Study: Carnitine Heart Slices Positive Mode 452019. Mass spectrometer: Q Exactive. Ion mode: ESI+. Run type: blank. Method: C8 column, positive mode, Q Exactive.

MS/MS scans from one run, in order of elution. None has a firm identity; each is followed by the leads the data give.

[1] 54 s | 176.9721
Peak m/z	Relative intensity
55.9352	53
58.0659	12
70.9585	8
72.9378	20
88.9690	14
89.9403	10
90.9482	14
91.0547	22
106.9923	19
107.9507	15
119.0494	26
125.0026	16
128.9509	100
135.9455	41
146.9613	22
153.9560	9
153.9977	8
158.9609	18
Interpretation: Reads as inorganic or metal-containing ion. Confidence 0.80.

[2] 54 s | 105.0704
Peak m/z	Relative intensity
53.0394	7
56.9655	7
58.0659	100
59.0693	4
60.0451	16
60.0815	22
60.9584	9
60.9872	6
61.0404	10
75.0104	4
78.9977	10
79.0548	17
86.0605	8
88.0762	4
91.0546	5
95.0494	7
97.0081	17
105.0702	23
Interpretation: Best ion formula, uncertain: C8H9+. Possibly formed in the source. Much of the strong signal is not assigned to this ion.

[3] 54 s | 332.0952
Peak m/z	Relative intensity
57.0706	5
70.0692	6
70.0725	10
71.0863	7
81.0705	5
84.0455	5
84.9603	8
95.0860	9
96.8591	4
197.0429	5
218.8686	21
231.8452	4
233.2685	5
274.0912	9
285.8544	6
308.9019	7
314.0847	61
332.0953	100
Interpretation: Likely N-acetylneuraminate, CC(=O)NC1C(O)CC(O)(C(=O)O)OC1C(O)C(O)CO (C11H19NO9, [M+Na]+). Confidence 0.78.
Chance of each structure for C11H19NO9 [M+Na]+: 0.78 N-acetylneuraminate, CC(=O)NC1C(O)CC(O)(C(=O)O)OC1C(O)C(O)CO; 0.22 none of these
Fragment ions: m/z 57.0706 C4H9+; m/z 71.0863 C5H11+; m/z 81.0705 C6H9+; m/z 84.0455 C4H6NO+; m/z 95.0860 C7H11+; m/z 197.0429 C7H10NaO5+; m/z 274.0912 C9H17NNaO7+ (C2H2O2 lost); m/z 314.0847 C11H17NNaO8+ (H2O lost); m/z 332.0953 C11H19NNaO9+ (precursor)

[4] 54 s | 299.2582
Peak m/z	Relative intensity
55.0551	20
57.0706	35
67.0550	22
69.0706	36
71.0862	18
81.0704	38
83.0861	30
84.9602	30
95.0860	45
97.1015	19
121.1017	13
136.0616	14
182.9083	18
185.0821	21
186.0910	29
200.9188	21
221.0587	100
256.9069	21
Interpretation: Ion formula C18H35O3+; adduct and structure open. Confidence 0.99.
Chance of each structure: 0.10 FA 18:1+1O, CCCCCCCCC1OC1CCCCCCCC(=O)O as [M+H]+; 0.05 12-Oxooctadecanoic acid, CCCCCCC(=O)CCCCCCCCCCC(=O)O as [M+H]+; 0.04 9,10-Dihydroxystearic acid, CCCCCCCCC(O)C(O)CCCCCCCC(=O)O as [M+H-H2O]+; 0.81 none of these
Fragment ions: m/z 55.0551 C4H7+; m/z 57.0706 C4H9+; m/z 67.0550 C5H7+; m/z 69.0706 C5H9+; m/z 71.0862 C5H11+; m/z 81.0704 C6H9+; m/z 83.0861 C6H11+; m/z 95.0860 C7H11+; m/z 97.1015 C7H13+; m/z 121.1017 C9H13+

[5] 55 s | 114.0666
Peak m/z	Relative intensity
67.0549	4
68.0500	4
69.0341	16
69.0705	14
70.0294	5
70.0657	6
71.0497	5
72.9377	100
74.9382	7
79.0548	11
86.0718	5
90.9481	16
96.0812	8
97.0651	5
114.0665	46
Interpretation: Best ion formula, uncertain: C4H8N3O+.

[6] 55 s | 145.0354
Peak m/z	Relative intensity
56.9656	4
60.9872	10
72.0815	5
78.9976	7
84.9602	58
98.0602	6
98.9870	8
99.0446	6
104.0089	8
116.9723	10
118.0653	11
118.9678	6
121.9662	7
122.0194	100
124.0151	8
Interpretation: No annotation.

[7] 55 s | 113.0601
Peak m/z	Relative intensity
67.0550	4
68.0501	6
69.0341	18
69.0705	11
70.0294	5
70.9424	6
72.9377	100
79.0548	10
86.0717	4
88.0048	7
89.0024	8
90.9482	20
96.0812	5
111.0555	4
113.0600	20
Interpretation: Best ion formula, uncertain: C6H9O2+. Possibly formed in the source. Much of the strong signal is not assigned to this ion.

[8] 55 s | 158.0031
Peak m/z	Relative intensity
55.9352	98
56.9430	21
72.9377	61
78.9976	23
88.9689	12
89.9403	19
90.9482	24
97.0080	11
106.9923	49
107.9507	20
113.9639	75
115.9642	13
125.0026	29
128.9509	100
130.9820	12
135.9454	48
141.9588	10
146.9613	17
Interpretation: Reads as inorganic or metal-containing ion. Confidence 0.80.

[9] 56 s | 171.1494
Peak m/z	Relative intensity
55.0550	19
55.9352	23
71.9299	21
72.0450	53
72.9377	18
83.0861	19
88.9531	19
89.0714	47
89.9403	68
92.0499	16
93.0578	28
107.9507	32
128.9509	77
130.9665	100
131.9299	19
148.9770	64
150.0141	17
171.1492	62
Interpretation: Best ion formula, uncertain: C9H19N2O+. A better scan would help confirm this. Much of the strong signal is not assigned to this ion.

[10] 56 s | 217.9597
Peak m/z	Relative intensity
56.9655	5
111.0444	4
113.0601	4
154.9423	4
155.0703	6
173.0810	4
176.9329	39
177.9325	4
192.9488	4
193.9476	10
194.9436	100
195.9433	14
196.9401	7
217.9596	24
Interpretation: Reads as inorganic or metal-containing ion. Confidence 0.80.

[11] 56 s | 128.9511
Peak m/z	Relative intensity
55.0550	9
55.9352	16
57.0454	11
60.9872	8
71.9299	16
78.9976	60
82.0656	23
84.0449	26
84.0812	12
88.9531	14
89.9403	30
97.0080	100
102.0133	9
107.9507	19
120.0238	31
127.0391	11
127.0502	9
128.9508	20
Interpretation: Unassigned.

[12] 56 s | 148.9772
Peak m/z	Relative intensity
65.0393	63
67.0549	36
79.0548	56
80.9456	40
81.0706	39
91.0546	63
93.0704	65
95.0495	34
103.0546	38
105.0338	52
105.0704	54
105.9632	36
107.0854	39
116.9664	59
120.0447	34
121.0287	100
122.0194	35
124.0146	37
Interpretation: Unassigned.

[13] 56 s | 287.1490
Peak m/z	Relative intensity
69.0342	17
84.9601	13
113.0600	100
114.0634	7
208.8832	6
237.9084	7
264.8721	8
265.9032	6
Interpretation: Tentatively C=C(C)C(=O)OCCOCCOCCOC(=O)C(=C)C or a related isomer (C14H22O6, [M+H]+). Confidence 0.51.
Chance of each structure for C14H22O6 [M+H]+: 0.38 C=C(C)C(=O)OCCOCCOCCOC(=O)C(=C)C; 0.62 none of these
Fragment ions: m/z 69.0342 C4H5O+; m/z 113.0600 C6H9O2+

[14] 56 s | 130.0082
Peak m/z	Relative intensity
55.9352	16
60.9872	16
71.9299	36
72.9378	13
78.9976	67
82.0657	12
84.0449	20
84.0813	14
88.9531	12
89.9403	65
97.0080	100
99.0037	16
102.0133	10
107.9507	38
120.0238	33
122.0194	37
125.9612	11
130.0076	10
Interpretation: Neutral losses: CO to 102.0133.

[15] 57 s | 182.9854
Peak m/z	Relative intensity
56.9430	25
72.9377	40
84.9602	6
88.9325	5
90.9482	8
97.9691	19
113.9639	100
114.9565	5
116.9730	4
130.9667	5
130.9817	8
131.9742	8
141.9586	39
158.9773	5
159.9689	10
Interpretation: Reads as inorganic or metal-containing ion. Confidence 0.80.

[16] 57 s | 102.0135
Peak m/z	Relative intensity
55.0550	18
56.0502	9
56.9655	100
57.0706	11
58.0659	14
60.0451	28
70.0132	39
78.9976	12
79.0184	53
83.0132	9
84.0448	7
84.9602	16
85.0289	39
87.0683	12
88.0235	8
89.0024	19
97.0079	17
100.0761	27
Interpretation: No confident match or formula.

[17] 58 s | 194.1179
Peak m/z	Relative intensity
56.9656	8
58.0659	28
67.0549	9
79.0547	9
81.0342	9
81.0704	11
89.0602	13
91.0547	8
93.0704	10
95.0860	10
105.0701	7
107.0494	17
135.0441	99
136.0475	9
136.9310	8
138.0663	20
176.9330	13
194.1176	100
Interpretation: Ion C11H16NO2+, likely [M+H]+ of C11H15NO2; structure open. Confidence 0.79.
Fragment ions: m/z 58.0659 C3H8N+; m/z 67.0549 C5H7+; m/z 79.0547 C6H7+; m/z 81.0342 C5H5O+; m/z 81.0704 C6H9+; m/z 91.0547 C7H7+; m/z 93.0704 C7H9+; m/z 95.0860 C7H11+ (C4H5NO2 lost); m/z 105.0701 C8H9+ (C3H7NO2 lost); m/z 107.0494 C7H7O+ (C4H9NO lost); m/z 135.0441 C8H7O2+ (C3H9N lost); m/z 194.1176 C11H16NO2+ (precursor)

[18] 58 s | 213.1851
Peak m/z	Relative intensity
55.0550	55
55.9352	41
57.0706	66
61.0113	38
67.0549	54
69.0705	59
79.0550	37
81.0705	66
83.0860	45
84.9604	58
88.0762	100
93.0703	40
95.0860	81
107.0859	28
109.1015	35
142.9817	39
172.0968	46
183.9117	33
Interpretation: Fragments with one fitting formula: 109.1015 C8H13+, 95.0860 C7H11+, 83.0860 C6H11+, 81.0705 C6H9+, 69.0705 C5H9+, 67.0549 C5H7+, 57.0706 C4H9+, 55.0550 C4H7+.

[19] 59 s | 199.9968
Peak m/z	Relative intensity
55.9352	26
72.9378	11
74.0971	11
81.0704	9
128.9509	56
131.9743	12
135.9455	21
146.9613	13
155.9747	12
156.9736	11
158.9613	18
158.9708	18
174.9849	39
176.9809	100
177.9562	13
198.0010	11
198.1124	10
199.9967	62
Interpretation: Reads as inorganic or metal-containing ion. Confidence 0.80.

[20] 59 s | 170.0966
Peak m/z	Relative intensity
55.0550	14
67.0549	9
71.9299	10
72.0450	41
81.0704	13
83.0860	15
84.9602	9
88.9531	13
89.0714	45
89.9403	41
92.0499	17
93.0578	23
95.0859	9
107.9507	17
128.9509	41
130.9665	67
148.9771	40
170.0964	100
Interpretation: Best ion formula, uncertain: C12H12N+. Much of the strong signal is not assigned to this ion.

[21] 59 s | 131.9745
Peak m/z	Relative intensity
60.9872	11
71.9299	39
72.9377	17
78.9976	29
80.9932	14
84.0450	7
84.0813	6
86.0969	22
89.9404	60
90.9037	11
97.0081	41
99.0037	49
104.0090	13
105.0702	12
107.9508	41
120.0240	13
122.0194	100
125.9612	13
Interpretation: Unassigned.

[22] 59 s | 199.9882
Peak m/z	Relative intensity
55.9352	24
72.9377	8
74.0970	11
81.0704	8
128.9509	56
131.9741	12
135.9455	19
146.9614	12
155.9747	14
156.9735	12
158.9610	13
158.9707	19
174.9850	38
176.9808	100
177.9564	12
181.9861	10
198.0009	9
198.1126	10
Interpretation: Reads as inorganic or metal-containing ion. Confidence 0.80.

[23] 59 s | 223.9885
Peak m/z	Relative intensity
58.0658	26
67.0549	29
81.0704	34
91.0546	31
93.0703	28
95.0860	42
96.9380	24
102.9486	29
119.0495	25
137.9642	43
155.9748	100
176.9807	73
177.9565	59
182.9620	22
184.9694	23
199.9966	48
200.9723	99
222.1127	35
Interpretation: Reads as inorganic or metal-containing ion. A better scan would help confirm this. Confidence 0.78.

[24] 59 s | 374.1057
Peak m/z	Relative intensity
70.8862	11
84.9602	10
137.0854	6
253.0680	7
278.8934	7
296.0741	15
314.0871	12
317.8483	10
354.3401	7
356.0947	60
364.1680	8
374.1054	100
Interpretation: Tentatively CC(=O)NC1C(O)CC(O)(C(=O)O)OC1C(O)C(CO)OC(C)=O or a related isomer (C13H21NO10, [M+Na]+). A better scan would help confirm this. Confidence 0.51.
Chance of each structure for C13H21NO10 [M+Na]+: 0.30 N-Acetyl-9-O-acetylneuraminic acid, CC(=O)NC1C(O)CC(O)(C(=O)O)OC1C(O)C(O)COC(C)=O; 0.10 7-O-Acetyl-N-acetylneuraminic acid, CC(=O)NC1C(O)CC(O)(C(=O)O)OC1C(OC(C)=O)C(O)CO; 0.05 CC(=O)NC1C(OC(C)=O)CC(O)(C(=O)O)OC1C(O)C(O)CO; 0.05 CC(=O)NC1C(O)CC(O)(C(=O)O)OC1C(O)C(CO)OC(C)=O; 0.50 none of these
Fragment ions: m/z 253.0680 C10H14NaO6+; m/z 296.0741 C11H15NNaO7+ (C2H6O3 lost); m/z 356.0947 C13H19NNaO9+ (H2O lost); m/z 374.1054 C13H21NNaO10+ (precursor)

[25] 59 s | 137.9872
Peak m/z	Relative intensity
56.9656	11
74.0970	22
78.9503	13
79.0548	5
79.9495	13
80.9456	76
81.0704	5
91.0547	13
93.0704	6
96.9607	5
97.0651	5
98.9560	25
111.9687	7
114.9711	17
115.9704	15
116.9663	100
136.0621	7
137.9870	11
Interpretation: Unassigned.
